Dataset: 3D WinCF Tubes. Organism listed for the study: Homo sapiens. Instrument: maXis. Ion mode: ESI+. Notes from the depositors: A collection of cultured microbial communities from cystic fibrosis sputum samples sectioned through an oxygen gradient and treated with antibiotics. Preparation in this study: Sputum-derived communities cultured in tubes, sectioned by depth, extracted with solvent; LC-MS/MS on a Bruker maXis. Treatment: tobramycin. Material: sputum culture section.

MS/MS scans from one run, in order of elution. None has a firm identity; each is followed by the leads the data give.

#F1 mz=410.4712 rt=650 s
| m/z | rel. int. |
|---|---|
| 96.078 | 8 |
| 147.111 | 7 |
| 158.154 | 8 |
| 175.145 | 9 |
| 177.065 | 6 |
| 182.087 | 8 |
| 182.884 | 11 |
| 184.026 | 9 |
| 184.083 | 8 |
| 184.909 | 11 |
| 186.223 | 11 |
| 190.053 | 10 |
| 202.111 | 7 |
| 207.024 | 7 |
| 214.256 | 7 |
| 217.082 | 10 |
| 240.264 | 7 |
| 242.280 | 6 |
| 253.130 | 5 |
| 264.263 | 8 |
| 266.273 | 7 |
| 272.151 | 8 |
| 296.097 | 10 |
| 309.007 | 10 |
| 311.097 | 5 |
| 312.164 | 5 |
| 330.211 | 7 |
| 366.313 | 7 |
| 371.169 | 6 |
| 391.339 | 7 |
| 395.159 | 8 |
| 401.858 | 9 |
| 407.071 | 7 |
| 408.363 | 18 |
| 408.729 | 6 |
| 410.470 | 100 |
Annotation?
Tentative composition C28H60N+. A better scan would help confirm this.

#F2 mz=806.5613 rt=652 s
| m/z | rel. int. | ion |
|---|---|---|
| 80.053 | 13 |  |
| 89.107 | 12 |  |
| 120.964 | 11 |  |
| 134.096 | 13 | C9H12N+ |
| 146.981 | 20 |  |
| 147.138 | 10 | C8H19O2+ |
| 158.963 | 10 |  |
| 164.994 | 14 | C4H6O5P+ |
| 171.029 | 10 | C7H7O5+ |
| 178.784 | 10 |  |
| 184.073 | 100 |  |
| 184.896 | 12 |  |
| 185.080 | 11 |  |
| 185.107 | 12 |  |
| 207.995 | 10 |  |
| 212.170 | 12 |  |
| 216.925 | 15 |  |
| 228.184 | 14 |  |
| 266.290 | 11 |  |
| 283.269 | 11 |  |
| 294.960 | 10 |  |
| 376.004 | 10 |  |
| 494.568 | 11 | C34H72N+ |
| 605.555 | 11 |  |
| 625.504 | 15 |  |
| 627.532 | 10 | C41H71O4+ |
| 665.541 | 11 |  |
| 738.545 | 25 | C42H77NO7P+ (loss of C4H4O) |
| 739.395 | 10 |  |
| 739.547 | 14 |  |
| 740.547 | 12 |  |
| 749.515 | 11 | C43H74O8P+ (loss of C3H7N) |
| 749.555 | 14 |  |
| 751.524 | 19 | C43H76O8P+ (loss of C3H5N) |
| 802.538 | 10 |  |
| 803.546 | 10 |  |
Best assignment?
Tentative composition C46H81NO8P+. A better scan would help confirm this. (p = 0.87)

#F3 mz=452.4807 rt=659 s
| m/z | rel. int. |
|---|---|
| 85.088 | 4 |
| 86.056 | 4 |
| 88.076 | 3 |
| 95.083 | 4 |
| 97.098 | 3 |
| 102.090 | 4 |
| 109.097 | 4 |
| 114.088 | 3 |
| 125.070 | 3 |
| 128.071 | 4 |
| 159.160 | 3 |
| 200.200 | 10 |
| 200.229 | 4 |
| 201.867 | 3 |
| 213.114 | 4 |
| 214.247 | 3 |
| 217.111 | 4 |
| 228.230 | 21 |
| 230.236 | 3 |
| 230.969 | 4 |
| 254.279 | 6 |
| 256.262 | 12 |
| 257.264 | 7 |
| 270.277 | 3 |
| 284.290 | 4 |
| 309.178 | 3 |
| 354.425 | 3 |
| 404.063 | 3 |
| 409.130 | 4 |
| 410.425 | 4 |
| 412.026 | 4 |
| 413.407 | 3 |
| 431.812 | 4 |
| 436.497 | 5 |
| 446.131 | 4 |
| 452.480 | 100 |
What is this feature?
Tentative composition C30H62NO+. A better scan would help confirm this.

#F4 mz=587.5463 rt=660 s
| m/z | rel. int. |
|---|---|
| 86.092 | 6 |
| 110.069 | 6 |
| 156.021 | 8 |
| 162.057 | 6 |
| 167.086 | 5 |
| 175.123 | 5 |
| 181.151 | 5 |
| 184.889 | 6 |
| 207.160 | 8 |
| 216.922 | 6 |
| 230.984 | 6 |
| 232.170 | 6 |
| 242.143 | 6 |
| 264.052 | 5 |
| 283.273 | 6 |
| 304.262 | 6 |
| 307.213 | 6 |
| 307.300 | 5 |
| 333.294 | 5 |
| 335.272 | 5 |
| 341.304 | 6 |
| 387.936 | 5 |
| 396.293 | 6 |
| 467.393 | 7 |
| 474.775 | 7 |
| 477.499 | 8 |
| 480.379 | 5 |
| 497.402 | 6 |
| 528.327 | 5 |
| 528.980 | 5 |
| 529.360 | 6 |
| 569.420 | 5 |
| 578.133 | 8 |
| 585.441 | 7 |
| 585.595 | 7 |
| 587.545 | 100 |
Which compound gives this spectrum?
Ion formula C36H72N2NaO2+; adduct and structure open. Another ion of the same compound would help confirm this.

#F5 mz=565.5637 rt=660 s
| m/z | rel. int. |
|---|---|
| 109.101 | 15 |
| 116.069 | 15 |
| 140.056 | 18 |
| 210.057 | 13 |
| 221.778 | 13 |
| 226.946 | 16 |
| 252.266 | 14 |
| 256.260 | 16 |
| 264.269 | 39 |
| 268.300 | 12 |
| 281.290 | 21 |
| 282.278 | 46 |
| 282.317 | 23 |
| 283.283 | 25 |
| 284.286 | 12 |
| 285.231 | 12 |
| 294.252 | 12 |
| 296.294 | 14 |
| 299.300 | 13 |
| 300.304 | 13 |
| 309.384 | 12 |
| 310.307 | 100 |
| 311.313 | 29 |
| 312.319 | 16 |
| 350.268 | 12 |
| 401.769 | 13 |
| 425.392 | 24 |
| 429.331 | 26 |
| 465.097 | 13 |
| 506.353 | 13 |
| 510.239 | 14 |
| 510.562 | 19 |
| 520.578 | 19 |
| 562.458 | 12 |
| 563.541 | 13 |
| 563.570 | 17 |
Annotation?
Ion formula C36H73N2O2+; adduct and structure open. A better scan would help confirm this. Some main peaks are unassigned, so the spectrum may be mixed.

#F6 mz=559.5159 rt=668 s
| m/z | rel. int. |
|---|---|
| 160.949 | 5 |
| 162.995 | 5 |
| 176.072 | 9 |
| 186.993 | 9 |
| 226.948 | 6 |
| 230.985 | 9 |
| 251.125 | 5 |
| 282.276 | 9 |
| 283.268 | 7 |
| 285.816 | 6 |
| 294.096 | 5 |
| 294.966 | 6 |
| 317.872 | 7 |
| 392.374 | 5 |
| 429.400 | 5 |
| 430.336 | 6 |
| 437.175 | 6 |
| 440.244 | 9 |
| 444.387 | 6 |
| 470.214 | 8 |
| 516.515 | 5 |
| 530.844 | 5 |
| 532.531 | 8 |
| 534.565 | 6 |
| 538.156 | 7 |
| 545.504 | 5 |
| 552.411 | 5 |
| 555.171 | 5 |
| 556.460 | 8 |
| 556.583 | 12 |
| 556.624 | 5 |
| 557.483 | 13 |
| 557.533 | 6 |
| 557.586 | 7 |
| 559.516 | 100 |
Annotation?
Tentative composition C34H68N2NaO2+. Another ion of the same compound would help confirm this.

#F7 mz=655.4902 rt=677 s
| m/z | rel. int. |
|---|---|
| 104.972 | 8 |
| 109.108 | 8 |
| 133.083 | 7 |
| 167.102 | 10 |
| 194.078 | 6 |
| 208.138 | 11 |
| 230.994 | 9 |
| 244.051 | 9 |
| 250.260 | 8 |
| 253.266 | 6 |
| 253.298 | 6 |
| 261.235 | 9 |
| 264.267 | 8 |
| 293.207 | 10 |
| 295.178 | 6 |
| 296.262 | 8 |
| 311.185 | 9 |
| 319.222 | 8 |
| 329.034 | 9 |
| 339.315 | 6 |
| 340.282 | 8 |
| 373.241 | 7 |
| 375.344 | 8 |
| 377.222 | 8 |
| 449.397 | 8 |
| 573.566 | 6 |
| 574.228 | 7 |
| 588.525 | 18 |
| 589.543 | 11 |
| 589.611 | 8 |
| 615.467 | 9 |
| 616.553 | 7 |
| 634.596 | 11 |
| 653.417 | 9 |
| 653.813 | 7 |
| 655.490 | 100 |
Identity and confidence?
Tentative composition C39H68NaO6+. The call may need more than this one scan.

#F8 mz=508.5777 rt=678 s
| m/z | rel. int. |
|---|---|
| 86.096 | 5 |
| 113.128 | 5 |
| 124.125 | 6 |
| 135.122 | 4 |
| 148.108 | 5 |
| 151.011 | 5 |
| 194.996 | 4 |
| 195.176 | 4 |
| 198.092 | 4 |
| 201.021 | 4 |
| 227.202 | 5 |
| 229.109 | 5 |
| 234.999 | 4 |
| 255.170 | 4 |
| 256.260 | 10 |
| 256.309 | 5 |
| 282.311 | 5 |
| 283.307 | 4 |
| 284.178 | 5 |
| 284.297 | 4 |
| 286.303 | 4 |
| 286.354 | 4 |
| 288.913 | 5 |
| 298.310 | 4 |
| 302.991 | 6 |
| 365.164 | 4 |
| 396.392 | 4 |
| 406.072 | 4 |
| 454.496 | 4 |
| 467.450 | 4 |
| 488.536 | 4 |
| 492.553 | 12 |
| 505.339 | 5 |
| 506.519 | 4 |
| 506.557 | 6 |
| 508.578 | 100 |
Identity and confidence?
Tentative composition C35H74N+. A better scan would help confirm this.

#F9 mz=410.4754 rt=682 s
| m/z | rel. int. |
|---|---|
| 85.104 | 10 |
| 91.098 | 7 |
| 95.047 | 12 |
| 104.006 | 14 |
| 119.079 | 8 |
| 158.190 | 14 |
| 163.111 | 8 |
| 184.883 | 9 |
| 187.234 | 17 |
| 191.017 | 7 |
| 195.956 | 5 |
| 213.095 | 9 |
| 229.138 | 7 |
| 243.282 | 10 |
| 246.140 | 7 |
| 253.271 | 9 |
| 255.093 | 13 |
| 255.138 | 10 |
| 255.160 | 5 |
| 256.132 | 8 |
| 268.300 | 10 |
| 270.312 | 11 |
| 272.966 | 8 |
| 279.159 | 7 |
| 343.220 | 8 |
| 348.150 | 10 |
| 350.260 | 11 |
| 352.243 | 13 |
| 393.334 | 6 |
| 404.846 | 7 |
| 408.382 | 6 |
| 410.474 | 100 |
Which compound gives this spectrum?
Tentative composition C28H60N+. A better scan would help confirm this.

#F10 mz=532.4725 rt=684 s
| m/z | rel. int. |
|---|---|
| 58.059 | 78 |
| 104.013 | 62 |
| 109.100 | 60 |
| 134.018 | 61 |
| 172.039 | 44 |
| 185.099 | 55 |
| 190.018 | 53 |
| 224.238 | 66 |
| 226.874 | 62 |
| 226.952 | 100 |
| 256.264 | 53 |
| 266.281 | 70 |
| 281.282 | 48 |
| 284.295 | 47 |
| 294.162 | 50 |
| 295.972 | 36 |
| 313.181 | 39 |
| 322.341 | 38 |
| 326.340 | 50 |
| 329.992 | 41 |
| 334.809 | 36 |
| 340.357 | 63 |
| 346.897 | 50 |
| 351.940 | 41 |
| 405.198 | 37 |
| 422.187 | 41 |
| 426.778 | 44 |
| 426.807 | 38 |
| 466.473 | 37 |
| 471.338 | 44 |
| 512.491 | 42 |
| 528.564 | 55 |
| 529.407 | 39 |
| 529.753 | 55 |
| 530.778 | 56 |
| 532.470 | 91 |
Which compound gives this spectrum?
Tentative composition C32H63NNaO3+. Another ion of the same compound would help confirm this.

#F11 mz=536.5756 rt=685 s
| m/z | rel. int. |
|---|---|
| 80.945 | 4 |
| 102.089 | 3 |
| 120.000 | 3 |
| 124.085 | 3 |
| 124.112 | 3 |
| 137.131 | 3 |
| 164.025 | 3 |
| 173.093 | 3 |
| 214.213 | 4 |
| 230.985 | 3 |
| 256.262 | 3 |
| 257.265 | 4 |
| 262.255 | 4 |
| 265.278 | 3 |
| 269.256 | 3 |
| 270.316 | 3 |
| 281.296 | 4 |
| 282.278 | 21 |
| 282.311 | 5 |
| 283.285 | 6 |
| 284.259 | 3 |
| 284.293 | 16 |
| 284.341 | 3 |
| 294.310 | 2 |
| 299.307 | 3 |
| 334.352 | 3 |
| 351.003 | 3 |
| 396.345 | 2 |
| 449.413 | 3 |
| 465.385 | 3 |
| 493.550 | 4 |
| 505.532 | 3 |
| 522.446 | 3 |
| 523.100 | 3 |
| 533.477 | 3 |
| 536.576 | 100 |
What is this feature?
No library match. Candidate ion formulas, none certain: C36H74NO+ (score 0.19, explains 38%). Losses from the precursor: CH5N to 505.532. Low-mass fragments fit 124.112 C8H14N+.

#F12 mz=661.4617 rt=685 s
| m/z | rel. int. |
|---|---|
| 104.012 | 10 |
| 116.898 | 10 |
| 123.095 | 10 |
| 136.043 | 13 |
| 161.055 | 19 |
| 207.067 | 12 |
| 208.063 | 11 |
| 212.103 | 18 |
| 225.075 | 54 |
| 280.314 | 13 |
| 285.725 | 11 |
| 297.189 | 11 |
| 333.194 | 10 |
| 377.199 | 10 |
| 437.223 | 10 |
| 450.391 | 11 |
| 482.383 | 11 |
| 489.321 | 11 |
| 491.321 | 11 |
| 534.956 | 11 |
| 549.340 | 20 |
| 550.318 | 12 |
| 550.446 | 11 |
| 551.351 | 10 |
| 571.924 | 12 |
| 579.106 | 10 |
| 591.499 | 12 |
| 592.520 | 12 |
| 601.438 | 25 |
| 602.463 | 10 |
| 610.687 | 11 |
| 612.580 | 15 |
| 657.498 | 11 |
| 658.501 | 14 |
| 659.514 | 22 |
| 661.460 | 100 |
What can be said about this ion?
Tentative composition C37H66NaO8+. Another ion of the same compound would help confirm this.

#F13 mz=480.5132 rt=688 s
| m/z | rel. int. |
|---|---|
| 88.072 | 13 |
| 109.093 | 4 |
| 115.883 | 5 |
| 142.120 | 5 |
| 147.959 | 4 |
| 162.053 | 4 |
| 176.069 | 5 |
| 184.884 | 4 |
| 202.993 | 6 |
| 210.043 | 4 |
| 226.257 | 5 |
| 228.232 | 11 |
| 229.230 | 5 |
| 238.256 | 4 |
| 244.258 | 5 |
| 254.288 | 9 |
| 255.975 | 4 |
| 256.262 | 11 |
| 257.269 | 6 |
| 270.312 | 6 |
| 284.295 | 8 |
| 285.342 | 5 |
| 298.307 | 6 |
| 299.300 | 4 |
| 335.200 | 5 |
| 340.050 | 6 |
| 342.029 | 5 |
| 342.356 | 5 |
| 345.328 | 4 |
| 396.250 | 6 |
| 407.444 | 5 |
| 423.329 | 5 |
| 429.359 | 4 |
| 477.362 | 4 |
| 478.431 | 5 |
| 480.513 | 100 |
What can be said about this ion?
Tentative composition C32H66NO+.

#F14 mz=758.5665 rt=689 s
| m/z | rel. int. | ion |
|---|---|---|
| 64.896 | 4 |  |
| 124.085 | 7 |  |
| 124.999 | 4 |  |
| 125.070 | 4 |  |
| 131.088 | 4 |  |
| 133.034 | 4 |  |
| 146.979 | 4 |  |
| 150.092 | 4 | C9H12NO+ |
| 164.007 | 4 |  |
| 184.072 | 100 |  |
| 185.081 | 8 | C9H13O4+ |
| 185.981 | 3 |  |
| 186.084 | 4 |  |
| 189.013 | 6 |  |
| 193.085 | 4 |  |
| 195.099 | 4 |  |
| 264.266 | 4 |  |
| 309.147 | 4 |  |
| 309.280 | 4 |  |
| 320.223 | 4 | C19H30NO3+ |
| 386.345 | 6 |  |
| 523.396 | 4 |  |
| 552.496 | 4 |  |
| 568.981 | 5 |  |
| 572.490 | 4 |  |
| 602.530 | 4 |  |
| 604.396 | 4 |  |
| 607.376 | 4 |  |
| 643.505 | 4 |  |
| 645.079 | 4 |  |
| 646.544 | 4 |  |
| 661.603 | 4 |  |
| 755.484 | 3 |  |
| 755.667 | 4 |  |
| 756.529 | 11 |  |
| 758.568 | 13 | C42H81NO8P+ (precursor) |
Best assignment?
Likely formula C42H80NO8P ([M+H]+, ion C42H81NO8P+). (p = 0.93)

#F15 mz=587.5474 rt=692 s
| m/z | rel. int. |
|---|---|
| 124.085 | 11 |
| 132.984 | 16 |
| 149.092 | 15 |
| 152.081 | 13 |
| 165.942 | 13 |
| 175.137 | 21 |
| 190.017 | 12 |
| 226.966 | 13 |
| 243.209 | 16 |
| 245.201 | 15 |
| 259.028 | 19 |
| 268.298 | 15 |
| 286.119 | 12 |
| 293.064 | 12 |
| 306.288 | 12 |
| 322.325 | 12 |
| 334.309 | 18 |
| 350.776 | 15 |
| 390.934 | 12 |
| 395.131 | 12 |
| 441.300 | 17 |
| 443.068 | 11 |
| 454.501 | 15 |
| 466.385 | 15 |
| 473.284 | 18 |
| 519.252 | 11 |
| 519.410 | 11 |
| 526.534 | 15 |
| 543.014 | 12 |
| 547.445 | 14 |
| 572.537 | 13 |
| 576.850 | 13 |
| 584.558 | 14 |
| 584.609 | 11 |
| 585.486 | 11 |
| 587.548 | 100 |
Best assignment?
Ion formula C36H72N2NaO2+; adduct and structure open. Another ion of the same compound would help confirm this.
